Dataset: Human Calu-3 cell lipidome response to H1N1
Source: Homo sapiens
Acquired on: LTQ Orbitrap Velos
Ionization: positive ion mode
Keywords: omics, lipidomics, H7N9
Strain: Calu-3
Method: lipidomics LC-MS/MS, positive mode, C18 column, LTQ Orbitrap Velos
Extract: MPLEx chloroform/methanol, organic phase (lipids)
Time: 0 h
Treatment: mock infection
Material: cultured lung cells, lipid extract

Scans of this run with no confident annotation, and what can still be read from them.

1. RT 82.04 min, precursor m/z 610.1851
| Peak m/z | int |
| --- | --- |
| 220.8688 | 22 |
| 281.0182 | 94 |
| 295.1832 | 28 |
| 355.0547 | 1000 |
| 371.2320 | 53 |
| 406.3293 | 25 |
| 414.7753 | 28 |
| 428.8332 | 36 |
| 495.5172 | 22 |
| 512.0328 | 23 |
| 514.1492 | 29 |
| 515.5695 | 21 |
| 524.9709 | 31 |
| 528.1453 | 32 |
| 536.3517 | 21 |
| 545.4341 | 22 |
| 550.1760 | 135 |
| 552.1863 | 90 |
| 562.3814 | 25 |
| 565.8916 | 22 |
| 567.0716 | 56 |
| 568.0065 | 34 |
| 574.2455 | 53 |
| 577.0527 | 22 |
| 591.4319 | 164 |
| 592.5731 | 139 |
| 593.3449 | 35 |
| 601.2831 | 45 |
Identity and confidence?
Likely siloxane background ion. This scan alone may not settle the call.

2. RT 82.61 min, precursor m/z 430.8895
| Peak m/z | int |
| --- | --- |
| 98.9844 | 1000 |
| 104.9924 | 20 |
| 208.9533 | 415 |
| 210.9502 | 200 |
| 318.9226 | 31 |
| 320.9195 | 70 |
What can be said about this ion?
Likely inorganic or metal-containing ion.

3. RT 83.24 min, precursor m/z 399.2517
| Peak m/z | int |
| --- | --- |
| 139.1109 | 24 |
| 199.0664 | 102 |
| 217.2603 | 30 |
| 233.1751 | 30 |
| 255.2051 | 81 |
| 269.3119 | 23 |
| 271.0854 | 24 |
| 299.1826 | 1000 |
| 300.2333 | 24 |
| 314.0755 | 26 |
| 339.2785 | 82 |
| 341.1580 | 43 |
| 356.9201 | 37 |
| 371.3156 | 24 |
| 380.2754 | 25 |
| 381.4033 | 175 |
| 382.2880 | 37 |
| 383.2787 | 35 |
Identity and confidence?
Ion formula probably C18H40O7P+. This scan alone may not settle the call.

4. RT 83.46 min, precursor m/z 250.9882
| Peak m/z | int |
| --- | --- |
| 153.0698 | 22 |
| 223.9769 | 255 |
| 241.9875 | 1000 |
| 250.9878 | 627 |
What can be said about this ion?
Likely inorganic or metal-containing ion.

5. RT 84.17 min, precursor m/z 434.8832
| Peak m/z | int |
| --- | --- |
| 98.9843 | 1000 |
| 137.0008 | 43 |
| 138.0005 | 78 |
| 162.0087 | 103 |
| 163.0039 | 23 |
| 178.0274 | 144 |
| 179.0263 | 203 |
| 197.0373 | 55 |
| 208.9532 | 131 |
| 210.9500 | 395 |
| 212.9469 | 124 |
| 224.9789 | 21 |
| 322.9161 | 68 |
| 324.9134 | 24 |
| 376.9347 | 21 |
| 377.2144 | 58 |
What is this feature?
Likely inorganic or metal-containing ion.

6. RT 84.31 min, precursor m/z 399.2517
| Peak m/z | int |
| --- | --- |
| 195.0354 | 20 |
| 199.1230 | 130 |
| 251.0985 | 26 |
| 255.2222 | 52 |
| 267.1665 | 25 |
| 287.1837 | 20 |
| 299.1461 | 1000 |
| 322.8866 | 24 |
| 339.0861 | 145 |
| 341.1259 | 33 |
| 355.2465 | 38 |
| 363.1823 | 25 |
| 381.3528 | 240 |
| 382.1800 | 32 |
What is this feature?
Ion formula probably C18H40O7P+. This scan alone may not settle the call. Some main peaks are unassigned, so the spectrum may be mixed.

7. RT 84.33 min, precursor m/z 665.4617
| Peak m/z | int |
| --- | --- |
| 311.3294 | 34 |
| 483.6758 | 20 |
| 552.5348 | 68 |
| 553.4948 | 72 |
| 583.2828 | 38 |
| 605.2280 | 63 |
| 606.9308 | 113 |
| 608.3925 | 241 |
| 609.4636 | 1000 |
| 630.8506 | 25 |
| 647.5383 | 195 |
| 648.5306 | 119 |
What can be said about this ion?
Ion formula probably C42H64O4P+. What was isolated is the M+2 isotope of that ion.

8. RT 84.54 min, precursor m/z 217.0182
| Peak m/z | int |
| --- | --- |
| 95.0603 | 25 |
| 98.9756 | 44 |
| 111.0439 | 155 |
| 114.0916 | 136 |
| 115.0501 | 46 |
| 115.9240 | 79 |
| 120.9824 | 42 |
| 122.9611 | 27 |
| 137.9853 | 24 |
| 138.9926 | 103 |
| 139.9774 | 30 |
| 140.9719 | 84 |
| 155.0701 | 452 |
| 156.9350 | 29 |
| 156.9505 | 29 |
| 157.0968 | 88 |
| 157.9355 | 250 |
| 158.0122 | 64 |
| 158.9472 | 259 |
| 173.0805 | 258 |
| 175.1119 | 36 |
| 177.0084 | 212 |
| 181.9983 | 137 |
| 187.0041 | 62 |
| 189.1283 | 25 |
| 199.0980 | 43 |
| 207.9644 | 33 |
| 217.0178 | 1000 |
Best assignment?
No formula scored well. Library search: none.

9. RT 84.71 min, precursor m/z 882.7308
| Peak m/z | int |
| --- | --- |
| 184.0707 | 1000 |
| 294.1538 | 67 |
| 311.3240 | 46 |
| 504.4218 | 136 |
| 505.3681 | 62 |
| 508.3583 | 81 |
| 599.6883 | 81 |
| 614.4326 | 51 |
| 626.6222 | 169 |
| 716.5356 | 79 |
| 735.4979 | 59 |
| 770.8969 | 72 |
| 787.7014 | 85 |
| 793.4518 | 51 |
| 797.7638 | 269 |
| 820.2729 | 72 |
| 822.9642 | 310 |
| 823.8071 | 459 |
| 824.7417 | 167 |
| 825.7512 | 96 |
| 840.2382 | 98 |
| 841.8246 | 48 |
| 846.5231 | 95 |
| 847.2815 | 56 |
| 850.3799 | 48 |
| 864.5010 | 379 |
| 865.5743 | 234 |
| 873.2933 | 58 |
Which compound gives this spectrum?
Ion formula probably C52H101NO7P+.

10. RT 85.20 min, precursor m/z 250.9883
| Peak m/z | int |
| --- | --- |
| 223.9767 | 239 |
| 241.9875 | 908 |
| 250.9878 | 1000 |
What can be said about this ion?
Likely inorganic or metal-containing ion.

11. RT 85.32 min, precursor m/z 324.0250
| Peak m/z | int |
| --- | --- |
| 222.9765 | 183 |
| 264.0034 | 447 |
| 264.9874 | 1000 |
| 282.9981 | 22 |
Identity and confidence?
Neutral losses: C2H4O2 to 264.0034. Tentative formulas, best first: C8H16KNO8P+ (score 0.45, explains 100%). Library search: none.

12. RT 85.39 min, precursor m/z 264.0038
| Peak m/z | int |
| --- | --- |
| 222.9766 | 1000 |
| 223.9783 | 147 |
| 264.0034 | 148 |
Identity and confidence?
Likely inorganic or metal-containing ion.

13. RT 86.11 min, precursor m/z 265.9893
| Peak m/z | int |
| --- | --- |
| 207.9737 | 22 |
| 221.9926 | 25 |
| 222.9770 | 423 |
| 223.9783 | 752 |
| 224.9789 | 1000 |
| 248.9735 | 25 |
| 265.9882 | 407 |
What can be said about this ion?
Likely inorganic or metal-containing ion.

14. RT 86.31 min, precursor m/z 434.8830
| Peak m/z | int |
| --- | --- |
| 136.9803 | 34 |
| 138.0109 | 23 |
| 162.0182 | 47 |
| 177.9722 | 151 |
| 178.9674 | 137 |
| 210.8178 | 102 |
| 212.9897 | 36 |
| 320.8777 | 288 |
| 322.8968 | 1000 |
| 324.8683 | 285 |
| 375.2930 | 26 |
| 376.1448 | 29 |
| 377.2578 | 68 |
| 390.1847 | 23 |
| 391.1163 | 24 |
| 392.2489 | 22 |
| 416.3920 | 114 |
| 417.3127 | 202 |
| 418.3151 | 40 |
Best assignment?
Likely inorganic or metal-containing ion. This scan alone may not settle the call.

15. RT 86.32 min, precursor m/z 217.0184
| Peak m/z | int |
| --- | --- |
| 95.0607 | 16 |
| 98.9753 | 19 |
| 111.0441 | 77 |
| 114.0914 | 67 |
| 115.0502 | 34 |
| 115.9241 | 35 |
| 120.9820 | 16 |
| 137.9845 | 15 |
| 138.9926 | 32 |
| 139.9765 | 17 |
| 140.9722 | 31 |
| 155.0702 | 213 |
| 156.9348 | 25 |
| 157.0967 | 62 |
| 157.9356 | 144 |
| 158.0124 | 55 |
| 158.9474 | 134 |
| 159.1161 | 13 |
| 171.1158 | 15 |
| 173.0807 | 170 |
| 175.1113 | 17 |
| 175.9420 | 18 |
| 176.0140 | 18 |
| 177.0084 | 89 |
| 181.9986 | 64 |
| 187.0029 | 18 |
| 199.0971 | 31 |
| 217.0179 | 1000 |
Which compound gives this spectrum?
Small ions: 111.0441 C6H7O2+. No formula scored well. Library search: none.
